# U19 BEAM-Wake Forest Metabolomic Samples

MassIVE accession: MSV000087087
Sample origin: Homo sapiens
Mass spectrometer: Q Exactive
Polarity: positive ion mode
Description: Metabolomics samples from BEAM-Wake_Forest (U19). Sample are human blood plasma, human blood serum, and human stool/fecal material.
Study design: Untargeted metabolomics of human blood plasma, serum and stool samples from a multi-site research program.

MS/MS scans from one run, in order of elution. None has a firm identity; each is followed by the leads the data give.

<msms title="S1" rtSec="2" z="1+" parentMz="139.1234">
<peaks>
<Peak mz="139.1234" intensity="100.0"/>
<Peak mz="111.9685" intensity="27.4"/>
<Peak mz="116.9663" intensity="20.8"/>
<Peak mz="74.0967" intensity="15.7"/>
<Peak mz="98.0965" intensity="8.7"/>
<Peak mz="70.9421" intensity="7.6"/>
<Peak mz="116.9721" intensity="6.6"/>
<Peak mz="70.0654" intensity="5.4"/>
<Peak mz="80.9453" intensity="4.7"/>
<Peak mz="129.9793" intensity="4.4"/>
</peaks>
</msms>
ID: Best ion formula, uncertain: C8H15N2+. The call may need more than this one scan.

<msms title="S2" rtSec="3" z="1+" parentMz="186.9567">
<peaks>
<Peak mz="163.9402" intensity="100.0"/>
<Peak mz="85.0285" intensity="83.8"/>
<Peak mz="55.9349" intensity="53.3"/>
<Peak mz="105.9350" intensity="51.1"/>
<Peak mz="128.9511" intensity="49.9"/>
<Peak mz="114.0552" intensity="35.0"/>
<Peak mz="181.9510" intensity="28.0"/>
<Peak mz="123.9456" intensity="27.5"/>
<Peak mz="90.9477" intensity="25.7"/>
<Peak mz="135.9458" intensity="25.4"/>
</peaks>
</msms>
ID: Likely inorganic or metal-containing ion. Estimated probability 0.80.

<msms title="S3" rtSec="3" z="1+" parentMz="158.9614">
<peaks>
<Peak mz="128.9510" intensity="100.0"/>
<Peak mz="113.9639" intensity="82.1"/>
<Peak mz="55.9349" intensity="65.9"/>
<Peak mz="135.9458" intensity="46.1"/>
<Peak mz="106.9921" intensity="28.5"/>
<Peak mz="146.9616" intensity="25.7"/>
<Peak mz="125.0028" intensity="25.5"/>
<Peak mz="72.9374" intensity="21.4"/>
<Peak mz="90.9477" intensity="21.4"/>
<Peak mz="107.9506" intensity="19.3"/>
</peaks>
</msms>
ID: Likely inorganic or metal-containing ion. Estimated probability 0.80.

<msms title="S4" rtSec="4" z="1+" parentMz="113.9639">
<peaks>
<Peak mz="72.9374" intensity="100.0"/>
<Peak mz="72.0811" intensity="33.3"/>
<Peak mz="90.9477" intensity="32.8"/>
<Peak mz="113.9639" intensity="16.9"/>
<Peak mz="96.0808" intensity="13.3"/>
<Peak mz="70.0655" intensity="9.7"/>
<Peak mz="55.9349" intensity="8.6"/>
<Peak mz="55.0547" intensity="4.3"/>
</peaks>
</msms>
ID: Reads as iron adduct ion (FeC2H4NO+). This scan alone may not settle the call. Estimated probability 0.95.

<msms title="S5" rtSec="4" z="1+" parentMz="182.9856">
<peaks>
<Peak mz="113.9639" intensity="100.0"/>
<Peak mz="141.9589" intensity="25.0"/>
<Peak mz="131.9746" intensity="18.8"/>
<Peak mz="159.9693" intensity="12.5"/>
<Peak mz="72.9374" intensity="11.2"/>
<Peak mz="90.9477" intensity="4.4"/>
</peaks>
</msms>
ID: Likely inorganic or metal-containing ion. Estimated probability 0.80.

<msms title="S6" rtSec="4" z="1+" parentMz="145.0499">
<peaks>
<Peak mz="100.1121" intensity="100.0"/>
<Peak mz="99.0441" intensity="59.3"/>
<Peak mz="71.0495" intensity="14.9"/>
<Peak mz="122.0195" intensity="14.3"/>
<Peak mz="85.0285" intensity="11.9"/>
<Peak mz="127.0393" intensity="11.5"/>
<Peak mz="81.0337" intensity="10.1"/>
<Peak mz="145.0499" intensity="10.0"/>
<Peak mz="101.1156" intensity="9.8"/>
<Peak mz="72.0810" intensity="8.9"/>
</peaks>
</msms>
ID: Ion formula C6H9O4+; adduct and structure open.

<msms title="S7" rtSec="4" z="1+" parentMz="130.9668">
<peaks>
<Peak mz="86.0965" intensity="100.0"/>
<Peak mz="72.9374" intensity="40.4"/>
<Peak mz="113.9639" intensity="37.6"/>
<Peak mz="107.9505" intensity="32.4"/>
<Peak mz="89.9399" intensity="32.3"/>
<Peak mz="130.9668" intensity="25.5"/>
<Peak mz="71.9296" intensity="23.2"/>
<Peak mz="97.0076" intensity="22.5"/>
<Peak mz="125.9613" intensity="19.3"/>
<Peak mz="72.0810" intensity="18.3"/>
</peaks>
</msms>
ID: Reads as iron adduct ion (FeC2H5NO2+). Estimated probability 0.97.

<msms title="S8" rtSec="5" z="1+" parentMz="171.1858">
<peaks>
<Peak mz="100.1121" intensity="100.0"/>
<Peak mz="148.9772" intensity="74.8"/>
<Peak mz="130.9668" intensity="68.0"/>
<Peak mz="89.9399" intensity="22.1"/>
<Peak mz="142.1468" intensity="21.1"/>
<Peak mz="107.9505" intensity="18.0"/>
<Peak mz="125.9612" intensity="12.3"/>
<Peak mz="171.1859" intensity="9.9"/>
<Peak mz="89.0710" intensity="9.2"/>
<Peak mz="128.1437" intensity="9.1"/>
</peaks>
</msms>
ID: Ion formula C10H23N2+; adduct and structure open. This scan alone may not settle the call. Some main peaks are unassigned, so the spectrum may be mixed.

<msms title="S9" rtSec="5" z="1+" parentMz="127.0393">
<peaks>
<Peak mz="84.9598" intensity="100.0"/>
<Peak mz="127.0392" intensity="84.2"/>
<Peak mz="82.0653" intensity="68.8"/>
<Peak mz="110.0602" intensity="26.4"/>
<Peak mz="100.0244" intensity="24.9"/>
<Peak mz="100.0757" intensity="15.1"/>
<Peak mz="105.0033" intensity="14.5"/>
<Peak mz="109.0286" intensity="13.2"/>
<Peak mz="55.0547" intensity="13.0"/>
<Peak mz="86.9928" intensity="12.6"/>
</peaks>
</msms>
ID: Ion formula C6H7O3+; adduct and structure open. This scan alone may not settle the call. Some main peaks are unassigned, so the spectrum may be mixed.

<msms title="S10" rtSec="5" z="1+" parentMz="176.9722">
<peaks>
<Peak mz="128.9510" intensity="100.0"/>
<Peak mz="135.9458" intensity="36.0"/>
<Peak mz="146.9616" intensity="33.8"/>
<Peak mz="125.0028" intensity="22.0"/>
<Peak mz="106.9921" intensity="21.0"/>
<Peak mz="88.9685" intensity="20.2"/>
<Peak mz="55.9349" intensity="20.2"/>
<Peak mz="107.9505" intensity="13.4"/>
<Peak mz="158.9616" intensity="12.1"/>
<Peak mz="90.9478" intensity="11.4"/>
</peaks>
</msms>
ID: Likely inorganic or metal-containing ion. Estimated probability 0.80.

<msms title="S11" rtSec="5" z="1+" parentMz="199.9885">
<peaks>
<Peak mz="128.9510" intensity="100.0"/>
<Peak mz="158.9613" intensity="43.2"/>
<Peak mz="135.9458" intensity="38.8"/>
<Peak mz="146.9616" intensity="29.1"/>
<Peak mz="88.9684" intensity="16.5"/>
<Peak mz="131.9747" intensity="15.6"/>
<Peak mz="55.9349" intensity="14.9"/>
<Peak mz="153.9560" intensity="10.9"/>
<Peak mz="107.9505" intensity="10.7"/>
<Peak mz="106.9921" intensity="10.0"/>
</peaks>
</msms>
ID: Likely inorganic or metal-containing ion. Estimated probability 0.80.

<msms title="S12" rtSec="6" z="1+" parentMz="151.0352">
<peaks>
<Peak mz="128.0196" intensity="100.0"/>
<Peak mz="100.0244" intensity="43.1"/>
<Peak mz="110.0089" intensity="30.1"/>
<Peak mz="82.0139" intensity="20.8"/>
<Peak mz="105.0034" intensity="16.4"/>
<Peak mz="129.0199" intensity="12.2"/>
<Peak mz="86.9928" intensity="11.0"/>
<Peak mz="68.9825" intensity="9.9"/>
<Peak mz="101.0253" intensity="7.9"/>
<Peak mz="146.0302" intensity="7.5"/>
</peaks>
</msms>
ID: Reads as magnesium adduct ion (MgC5H7N2O2+). Estimated probability 0.79.

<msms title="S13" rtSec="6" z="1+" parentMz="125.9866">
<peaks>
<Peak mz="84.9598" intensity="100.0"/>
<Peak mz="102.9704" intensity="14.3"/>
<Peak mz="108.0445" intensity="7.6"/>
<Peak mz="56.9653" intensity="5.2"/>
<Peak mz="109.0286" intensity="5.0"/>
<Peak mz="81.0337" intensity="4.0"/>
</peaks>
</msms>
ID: Reads as calcium adduct ion (CaC3H4NO2+). Estimated probability 0.65.

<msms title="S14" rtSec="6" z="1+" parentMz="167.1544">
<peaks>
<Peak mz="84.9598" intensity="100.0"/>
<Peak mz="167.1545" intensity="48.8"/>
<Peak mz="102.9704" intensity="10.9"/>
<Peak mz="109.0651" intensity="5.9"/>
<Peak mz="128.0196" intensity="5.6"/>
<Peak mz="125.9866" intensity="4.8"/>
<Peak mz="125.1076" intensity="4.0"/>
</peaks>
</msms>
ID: Best ion formula, uncertain: C10H19N2+. The call may need more than this one scan. Some main peaks are unassigned, so the spectrum may be mixed.

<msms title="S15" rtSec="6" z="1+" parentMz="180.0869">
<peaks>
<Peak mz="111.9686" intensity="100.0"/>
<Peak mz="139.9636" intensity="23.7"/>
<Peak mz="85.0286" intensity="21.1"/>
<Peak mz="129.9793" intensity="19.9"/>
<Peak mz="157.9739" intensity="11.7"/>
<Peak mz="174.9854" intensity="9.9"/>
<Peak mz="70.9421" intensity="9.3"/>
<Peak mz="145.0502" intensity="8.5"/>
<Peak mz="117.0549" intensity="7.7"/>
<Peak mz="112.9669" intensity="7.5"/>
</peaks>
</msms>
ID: Best ion formula, uncertain: C6H14NO5+. Some main peaks are unassigned, so the spectrum may be mixed.

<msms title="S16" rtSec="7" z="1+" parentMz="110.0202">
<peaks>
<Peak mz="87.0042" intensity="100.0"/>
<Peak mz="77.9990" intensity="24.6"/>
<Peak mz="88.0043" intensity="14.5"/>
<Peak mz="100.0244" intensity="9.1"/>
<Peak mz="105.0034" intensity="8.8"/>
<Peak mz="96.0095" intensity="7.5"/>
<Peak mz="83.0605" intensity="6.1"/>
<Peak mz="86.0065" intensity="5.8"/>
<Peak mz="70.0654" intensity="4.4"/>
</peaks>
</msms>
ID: Reads as magnesium adduct ion (MgC2H4N3O+). Estimated probability 0.91.

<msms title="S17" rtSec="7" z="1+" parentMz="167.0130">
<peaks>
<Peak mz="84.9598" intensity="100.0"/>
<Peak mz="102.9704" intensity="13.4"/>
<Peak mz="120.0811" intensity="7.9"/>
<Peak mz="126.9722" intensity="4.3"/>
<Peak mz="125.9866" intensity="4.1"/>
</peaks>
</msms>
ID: Likely inorganic or metal-containing ion. Estimated probability 0.80.

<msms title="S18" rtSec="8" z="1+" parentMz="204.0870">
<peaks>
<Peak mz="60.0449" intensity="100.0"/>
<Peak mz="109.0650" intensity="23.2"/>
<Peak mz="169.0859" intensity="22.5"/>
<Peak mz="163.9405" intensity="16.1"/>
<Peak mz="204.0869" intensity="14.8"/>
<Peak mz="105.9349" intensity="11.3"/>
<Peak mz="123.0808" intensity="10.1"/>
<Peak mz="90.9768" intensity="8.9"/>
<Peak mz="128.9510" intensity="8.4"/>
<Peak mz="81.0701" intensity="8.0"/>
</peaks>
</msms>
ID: Ion formula C8H14NO5+; adduct and structure open. This scan alone may not settle the call. Estimated probability 0.93.
Peak assignments: m/z 60.0449 C2H6NO+; m/z 81.0701 C6H9+; m/z 109.0650 C7H9O+; m/z 204.0869 C8H14NO5+ precursor

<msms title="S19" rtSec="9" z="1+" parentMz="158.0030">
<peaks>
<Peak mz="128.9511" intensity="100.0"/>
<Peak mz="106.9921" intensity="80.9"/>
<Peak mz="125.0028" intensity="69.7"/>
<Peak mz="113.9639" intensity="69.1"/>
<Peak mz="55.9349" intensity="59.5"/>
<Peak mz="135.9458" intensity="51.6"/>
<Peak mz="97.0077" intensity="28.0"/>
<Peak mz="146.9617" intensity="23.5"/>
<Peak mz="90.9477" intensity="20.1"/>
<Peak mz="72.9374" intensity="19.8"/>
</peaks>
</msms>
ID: Likely inorganic or metal-containing ion. This scan alone may not settle the call. Estimated probability 0.78.

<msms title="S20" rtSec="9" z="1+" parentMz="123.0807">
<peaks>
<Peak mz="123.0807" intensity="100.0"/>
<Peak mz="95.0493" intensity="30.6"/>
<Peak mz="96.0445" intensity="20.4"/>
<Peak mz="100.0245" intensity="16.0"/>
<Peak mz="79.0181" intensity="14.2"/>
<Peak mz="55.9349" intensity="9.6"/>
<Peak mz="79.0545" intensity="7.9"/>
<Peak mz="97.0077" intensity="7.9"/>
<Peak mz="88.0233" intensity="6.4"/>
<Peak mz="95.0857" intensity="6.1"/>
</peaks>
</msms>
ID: Ion C8H11O+, likely [M+H]+ of C8H10O; structure open.

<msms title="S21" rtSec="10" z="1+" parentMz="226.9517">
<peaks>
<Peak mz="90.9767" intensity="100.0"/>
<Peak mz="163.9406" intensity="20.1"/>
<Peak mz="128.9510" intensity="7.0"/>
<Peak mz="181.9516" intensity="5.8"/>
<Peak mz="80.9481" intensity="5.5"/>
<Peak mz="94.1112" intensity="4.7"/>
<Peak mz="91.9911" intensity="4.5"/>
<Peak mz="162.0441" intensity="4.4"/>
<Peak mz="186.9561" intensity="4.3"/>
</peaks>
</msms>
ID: Likely inorganic or metal-containing ion. Estimated probability 0.80.

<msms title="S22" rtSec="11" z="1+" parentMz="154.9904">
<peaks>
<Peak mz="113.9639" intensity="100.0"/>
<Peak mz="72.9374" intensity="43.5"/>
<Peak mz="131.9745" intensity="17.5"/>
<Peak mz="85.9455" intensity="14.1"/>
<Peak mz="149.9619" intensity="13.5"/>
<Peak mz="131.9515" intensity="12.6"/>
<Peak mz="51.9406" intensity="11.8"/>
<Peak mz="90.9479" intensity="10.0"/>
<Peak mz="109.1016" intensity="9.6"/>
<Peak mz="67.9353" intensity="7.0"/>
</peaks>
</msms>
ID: Likely inorganic or metal-containing ion. Estimated probability 0.80.

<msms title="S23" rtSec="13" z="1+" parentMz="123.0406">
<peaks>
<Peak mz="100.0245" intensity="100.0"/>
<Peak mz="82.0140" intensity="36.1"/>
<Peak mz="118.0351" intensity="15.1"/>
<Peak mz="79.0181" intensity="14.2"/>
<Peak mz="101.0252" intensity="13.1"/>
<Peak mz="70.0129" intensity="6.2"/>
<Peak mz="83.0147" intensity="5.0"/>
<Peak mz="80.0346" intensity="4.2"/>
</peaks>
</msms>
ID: Reads as magnesium adduct ion (MgC4H7N2O+). Estimated probability 0.60.

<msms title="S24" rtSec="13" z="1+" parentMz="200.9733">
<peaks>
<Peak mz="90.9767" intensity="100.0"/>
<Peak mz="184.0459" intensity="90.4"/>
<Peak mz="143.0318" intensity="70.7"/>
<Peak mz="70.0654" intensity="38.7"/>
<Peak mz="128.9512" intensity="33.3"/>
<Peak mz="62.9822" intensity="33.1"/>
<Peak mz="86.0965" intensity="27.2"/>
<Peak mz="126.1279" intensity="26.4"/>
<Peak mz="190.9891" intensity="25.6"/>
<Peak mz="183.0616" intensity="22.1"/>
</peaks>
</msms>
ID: Reads as iron adduct ion (FeC5H7NO4+). This scan alone may not settle the call. Estimated probability 0.91.

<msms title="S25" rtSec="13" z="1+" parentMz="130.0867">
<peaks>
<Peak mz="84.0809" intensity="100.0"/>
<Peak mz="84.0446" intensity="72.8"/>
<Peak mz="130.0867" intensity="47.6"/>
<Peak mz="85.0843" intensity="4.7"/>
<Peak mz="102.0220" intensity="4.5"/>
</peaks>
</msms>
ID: [M+H]+ of C6H11NO2; best candidate, uncertain: Pipecolic acid, O=C(O)C1CCCCN1. Likely class: Carboxylic acids and derivatives. Estimated probability 0.69.
Peak assignments: m/z 84.0446 C4H6NO+; m/z 84.0809 C5H10N+; m/z 130.0867 C6H12NO2+ precursor
Chance of each structure for C6H11NO2 [M+H]+: Pipecolic acid, O=C(O)C1CCCCN1 69%; not listed 31%

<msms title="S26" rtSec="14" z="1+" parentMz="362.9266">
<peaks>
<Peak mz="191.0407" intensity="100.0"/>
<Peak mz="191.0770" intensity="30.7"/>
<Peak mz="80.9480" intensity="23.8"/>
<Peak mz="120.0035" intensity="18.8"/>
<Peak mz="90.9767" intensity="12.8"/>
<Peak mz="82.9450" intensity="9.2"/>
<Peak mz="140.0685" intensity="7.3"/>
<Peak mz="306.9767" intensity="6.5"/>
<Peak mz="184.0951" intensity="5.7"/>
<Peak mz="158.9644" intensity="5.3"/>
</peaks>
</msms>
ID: Likely inorganic or metal-containing ion. This scan alone may not settle the call. Estimated probability 0.78.

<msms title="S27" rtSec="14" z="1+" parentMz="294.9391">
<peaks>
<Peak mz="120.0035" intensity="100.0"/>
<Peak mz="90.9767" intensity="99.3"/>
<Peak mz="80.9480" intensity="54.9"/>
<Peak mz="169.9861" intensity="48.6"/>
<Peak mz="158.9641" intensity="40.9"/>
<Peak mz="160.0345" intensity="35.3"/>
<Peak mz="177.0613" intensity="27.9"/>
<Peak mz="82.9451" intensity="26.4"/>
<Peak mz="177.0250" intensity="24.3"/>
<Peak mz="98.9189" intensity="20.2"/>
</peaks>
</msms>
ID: Reads as salt cluster ion (C4O4F6Na3+). Estimated probability 0.97.

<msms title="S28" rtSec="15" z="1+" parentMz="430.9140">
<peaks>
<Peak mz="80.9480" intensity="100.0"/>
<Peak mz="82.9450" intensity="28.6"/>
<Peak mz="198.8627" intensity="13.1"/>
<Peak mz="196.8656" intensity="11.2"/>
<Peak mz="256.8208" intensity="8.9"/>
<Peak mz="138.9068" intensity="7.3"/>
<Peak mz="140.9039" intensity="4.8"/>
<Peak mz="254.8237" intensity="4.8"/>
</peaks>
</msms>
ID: Likely inorganic or metal-containing ion. Estimated probability 0.80.

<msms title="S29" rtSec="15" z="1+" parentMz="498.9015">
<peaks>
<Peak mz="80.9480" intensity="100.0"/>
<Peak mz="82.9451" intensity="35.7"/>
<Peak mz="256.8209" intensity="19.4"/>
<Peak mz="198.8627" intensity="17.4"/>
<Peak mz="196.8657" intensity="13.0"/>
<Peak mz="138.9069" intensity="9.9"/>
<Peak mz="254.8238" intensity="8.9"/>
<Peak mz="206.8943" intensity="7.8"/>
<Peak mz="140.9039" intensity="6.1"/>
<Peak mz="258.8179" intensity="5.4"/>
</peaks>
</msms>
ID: Likely inorganic or metal-containing ion. Estimated probability 0.80.

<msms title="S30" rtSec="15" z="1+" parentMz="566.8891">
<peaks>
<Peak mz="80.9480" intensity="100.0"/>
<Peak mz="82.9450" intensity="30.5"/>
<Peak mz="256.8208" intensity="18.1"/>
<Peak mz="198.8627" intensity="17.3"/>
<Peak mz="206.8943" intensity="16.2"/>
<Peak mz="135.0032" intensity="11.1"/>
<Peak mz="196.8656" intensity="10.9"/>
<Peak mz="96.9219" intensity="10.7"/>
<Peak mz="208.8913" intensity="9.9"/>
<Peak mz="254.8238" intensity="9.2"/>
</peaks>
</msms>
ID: Likely inorganic or metal-containing ion. Estimated probability 0.80.
